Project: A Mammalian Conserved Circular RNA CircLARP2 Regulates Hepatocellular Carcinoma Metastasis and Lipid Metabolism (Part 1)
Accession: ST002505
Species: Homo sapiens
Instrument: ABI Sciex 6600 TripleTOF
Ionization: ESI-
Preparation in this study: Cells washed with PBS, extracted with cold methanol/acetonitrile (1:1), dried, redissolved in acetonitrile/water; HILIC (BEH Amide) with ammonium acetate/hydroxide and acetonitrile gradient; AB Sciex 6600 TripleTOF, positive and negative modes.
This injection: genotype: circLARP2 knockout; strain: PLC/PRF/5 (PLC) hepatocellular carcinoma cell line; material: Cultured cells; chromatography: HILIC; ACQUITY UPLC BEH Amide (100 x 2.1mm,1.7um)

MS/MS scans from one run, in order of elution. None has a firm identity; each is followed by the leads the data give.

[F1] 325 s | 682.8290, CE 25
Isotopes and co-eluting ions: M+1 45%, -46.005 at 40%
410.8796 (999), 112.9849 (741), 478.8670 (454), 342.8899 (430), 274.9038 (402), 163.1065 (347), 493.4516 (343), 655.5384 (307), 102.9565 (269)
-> Likely inorganic or metal-containing ion. Estimated probability 0.80.

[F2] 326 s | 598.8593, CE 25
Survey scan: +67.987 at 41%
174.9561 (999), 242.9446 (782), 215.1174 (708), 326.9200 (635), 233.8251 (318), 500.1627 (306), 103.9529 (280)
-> Likely inorganic or metal-containing ion. Estimated probability 0.65.

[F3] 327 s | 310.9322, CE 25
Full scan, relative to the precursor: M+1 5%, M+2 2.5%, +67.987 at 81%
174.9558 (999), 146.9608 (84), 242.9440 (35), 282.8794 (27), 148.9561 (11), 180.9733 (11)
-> Likely inorganic or metal-containing ion. Estimated probability 0.80.

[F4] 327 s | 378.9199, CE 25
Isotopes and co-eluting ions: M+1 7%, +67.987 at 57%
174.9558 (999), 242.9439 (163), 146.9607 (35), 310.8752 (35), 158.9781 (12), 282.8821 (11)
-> Likely inorganic or metal-containing ion. Estimated probability 0.80.

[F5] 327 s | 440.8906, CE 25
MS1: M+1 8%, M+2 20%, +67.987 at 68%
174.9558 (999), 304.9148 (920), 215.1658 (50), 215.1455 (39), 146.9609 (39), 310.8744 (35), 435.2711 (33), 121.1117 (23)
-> Likely inorganic or metal-containing ion. Estimated probability 0.80.

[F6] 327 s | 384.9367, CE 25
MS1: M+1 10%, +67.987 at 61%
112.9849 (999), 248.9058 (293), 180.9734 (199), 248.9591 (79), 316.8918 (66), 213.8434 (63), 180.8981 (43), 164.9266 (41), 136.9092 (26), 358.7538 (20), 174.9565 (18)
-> Likely inorganic or metal-containing ion. Estimated probability 0.80.

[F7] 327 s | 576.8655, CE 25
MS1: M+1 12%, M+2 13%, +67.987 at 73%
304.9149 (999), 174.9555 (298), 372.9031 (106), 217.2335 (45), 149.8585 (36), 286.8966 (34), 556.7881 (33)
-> Likely inorganic or metal-containing ion. Estimated probability 0.80.

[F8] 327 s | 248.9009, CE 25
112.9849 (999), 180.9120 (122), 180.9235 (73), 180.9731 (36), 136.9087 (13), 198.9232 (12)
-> Likely inorganic or metal-containing ion. Estimated probability 0.80. The spectrum may be mixed.

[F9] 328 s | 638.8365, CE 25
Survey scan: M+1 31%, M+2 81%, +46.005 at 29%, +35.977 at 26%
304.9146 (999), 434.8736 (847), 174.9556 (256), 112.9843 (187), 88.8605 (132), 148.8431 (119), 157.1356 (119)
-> Likely inorganic or metal-containing ion. Estimated probability 0.80.

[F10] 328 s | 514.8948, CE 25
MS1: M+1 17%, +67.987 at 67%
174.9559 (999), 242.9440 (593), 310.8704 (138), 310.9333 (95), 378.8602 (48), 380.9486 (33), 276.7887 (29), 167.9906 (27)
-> Likely inorganic or metal-containing ion. Estimated probability 0.80.

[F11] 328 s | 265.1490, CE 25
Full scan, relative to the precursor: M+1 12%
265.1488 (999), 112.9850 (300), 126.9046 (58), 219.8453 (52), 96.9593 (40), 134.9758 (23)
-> Ion formula probably C12H25O4S-.

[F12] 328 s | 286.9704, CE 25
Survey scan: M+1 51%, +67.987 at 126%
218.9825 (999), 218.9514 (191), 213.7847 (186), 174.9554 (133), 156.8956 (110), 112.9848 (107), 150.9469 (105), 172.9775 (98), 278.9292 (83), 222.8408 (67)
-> Likely inorganic or metal-containing ion. Estimated probability 0.80.

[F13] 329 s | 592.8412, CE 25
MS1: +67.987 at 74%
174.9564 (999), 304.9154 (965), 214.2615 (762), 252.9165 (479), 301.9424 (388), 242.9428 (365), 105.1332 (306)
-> Likely inorganic or metal-containing ion. Estimated probability 0.80.

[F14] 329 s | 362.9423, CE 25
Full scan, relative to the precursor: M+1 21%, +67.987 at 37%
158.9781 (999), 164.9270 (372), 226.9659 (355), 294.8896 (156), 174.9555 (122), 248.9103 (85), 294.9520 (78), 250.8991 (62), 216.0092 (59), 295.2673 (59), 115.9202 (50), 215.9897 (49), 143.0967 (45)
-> Likely inorganic or metal-containing ion. Estimated probability 0.80.

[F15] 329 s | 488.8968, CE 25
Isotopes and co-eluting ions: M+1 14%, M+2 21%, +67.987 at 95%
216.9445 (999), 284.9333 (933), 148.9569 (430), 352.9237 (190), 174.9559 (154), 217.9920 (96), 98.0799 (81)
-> Likely inorganic or metal-containing ion. Estimated probability 0.80.

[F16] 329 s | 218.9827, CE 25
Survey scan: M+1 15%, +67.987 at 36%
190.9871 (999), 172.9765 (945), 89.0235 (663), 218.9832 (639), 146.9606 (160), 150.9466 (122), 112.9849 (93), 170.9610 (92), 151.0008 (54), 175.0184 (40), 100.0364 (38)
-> Likely inorganic or metal-containing ion. Estimated probability 0.80.

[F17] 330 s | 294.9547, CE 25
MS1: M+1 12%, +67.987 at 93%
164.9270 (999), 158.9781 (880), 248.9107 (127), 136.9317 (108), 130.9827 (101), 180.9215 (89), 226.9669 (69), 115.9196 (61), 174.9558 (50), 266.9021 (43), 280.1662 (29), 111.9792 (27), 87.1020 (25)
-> Likely inorganic or metal-containing ion. Estimated probability 0.80.

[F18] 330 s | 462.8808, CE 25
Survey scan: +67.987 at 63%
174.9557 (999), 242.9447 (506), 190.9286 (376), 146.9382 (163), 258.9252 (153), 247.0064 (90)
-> Likely inorganic or metal-containing ion. Estimated probability 0.80.

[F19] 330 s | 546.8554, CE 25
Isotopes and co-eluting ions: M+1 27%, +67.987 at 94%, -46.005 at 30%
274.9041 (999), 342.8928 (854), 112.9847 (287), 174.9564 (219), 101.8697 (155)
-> Likely inorganic or metal-containing ion. Estimated probability 0.80.
